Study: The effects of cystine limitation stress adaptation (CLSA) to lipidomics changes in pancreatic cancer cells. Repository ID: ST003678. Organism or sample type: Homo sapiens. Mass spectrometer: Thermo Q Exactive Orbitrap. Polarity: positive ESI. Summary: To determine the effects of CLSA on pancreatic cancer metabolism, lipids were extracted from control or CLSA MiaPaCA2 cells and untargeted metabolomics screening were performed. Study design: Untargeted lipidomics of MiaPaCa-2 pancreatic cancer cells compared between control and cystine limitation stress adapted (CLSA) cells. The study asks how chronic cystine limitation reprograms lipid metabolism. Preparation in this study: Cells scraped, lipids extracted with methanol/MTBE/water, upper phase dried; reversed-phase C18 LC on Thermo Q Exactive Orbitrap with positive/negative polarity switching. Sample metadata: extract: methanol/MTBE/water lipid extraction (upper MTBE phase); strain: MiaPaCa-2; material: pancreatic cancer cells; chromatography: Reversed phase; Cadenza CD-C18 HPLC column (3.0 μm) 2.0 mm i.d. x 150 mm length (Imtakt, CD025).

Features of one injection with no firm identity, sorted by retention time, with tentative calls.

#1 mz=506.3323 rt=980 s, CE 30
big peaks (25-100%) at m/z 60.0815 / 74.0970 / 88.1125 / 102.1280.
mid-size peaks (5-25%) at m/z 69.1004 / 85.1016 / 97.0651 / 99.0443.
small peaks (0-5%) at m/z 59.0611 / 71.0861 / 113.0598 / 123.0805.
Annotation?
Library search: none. Ranked ion formulas (unconfirmed): C25H48NO9+ 0.83. By mass alone: 102.1280 C6H16N+, 88.1125 C5H14N+, 74.0970 C4H12N+.

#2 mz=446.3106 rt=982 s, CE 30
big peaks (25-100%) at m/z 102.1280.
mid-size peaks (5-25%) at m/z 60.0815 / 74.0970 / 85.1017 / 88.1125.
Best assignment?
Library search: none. Ranked ion formulas (unconfirmed): C23H44NO7+ 0.88. By mass alone: 102.1280 C6H16N+, 88.1125 C5H14N+, 60.0815 C3H10N+.

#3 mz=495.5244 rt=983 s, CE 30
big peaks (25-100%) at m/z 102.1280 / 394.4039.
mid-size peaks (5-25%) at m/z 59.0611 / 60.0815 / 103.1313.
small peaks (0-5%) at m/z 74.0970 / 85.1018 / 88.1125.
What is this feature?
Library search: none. Ranked ion formulas (unconfirmed): C32H67N2O+ 0.83. The first would be C32H66N2O as [M+H]+. By mass alone: 102.1280 C6H16N+, 60.0815 C3H10N+, 59.0611 C2H7N2+.

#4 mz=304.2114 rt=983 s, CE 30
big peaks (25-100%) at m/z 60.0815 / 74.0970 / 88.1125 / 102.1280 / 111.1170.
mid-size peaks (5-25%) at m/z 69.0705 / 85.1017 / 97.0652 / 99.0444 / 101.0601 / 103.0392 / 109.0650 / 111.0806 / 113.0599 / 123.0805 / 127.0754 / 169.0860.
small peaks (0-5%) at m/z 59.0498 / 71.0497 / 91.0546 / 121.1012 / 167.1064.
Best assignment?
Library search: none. Ranked ion formulas (unconfirmed): C15H30NO5+ 0.86. By mass alone: 102.1280 C6H16N+, 74.0970 C4H12N+, 60.0815 C3H10N+. The spectrum may be mixed.

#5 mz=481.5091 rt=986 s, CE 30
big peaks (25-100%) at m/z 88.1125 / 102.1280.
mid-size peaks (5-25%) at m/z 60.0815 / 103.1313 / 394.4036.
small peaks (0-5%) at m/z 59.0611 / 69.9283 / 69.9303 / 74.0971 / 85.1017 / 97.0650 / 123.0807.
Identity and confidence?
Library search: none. Ranked ion formulas (unconfirmed): C31H65N2O+ 0.69. The first would be C31H64N2O as [M+H]+. By mass alone: 102.1280 C6H16N+, 88.1125 C5H14N+, 60.0815 C3H10N+.

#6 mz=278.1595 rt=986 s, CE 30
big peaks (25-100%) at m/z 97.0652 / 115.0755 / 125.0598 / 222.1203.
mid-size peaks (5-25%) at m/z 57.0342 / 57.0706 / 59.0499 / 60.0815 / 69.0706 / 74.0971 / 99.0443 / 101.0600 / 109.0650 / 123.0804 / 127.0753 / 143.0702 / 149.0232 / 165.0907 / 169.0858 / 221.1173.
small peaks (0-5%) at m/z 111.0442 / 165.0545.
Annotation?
Likely formula C12H20O6 ([M+NH4]+, ion C12H24NO6+). Confidence 0.80.

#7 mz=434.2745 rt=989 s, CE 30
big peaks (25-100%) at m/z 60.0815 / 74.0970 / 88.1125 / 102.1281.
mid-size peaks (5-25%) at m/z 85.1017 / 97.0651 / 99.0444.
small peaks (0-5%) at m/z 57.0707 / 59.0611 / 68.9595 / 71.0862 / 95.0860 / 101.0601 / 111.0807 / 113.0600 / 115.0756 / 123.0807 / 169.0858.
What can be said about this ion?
Tentative composition C21H40NO8+. This spectrum alone may not be enough to confirm it. Confidence 0.54.

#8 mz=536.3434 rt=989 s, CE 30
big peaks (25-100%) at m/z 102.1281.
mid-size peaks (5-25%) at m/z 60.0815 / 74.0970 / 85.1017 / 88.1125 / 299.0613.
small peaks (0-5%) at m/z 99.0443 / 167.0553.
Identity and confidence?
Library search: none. Ranked ion formulas (unconfirmed): C26H50NO10+ 0.86. By mass alone: 102.1281 C6H16N+, 88.1125 C5H14N+, 60.0815 C3H10N+.

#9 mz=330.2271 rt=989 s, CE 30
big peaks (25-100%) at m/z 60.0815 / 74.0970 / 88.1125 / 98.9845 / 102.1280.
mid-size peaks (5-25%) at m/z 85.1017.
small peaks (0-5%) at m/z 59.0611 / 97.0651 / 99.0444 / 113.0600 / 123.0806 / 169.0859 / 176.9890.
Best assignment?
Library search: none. Ranked ion formulas (unconfirmed): C17H32NO5+ 0.72. The first would be C17H31NO5 as [M+H]+. By mass alone: 102.1280 C6H16N+, 88.1125 C5H14N+, 60.0815 C3H10N+.

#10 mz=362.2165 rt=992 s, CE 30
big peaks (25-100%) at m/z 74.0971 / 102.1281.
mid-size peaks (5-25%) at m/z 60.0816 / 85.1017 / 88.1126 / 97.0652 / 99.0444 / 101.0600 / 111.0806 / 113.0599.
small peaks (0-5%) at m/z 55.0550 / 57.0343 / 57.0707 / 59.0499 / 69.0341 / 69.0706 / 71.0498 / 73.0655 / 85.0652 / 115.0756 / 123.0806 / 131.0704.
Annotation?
Tentative composition C17H32NO7+. Confidence 0.88.

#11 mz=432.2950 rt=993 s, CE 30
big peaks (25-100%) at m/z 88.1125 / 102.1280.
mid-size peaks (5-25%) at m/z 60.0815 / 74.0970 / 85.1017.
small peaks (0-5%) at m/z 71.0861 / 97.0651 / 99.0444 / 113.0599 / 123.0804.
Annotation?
Tentative composition C22H42NO7+. Confidence 0.50.

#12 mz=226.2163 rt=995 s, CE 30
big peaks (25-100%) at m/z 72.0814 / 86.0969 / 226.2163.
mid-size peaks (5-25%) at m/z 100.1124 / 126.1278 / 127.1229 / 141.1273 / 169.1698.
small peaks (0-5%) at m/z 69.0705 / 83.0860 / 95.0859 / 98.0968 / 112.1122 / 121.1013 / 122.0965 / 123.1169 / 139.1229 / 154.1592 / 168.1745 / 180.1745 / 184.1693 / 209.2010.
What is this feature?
Likely formula C14H27NO ([M+H]+, ion C14H28NO+). Confidence 0.73.

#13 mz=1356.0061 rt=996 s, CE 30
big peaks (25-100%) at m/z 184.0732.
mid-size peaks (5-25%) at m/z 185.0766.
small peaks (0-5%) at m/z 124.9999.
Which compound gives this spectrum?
Likely the lipid PC 28:0 (C36H72NO8P, [2M+H]+). This ion alone may not settle the call. Confidence 0.78.

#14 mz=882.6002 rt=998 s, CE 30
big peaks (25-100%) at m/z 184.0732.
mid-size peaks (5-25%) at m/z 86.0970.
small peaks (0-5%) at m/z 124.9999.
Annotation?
Likely the lipid PC 44:10 (C52H84NO8P, [M+H]+). Confidence 0.89.

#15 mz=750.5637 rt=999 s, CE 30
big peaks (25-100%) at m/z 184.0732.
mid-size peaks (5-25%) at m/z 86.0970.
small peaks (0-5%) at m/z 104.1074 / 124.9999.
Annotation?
Composition C40H81NO9P+; not identified further. Class: Glycerophospholipids. Confidence 1.00.

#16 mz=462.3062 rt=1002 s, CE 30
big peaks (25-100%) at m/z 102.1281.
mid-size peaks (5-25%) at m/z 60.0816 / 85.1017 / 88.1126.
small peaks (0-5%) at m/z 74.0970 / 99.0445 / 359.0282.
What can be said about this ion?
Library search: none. Ranked ion formulas (unconfirmed): C23H44NO8+ 0.82. By mass alone: 102.1281 C6H16N+, 88.1126 C5H14N+, 85.1017 C6H13+.

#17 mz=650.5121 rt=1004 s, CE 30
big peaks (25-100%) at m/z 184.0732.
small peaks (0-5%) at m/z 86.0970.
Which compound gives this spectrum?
Likely the lipid PC O-27:0 (C35H72NO7P, [M+H]+). Confidence 0.88.

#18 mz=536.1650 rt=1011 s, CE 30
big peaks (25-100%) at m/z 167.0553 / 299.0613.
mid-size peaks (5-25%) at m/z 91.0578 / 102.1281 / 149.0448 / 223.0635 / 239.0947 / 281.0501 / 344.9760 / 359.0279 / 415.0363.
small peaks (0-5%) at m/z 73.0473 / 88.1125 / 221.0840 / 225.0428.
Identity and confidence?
Likely siloxane background ion. Confidence 0.95.

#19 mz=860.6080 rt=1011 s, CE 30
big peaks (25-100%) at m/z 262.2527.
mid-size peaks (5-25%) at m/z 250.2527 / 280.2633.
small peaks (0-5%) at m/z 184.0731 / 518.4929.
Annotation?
Tentatively the lipid Hex2Cer 34:2;O2 (C46H85NO13, [M+H]+). Confidence 0.75.

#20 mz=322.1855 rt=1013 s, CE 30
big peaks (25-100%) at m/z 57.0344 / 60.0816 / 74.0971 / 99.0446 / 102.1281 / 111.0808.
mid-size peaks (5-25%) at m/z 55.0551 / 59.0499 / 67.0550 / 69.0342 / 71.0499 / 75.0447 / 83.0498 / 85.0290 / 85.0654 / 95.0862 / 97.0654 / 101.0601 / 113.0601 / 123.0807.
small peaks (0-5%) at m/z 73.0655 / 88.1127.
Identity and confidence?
Tentative composition C14H28NO7+. Confidence 0.76.

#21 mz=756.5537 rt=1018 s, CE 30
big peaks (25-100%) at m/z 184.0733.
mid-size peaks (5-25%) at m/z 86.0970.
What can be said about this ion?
Likely formula C42H78NO8P ([M+H]+, ion C42H79NO8P+). Class: Glycerophospholipids. Confidence 0.93.

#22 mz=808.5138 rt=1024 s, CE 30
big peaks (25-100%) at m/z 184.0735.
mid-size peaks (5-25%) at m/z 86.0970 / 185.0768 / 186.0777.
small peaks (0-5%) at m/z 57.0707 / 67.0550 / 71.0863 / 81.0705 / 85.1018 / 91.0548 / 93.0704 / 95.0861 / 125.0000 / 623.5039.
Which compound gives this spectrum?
Likely the lipid PS 38:6 (C44H74NO10P, [M+H]+). Confidence 0.87. The spectrum may be mixed.
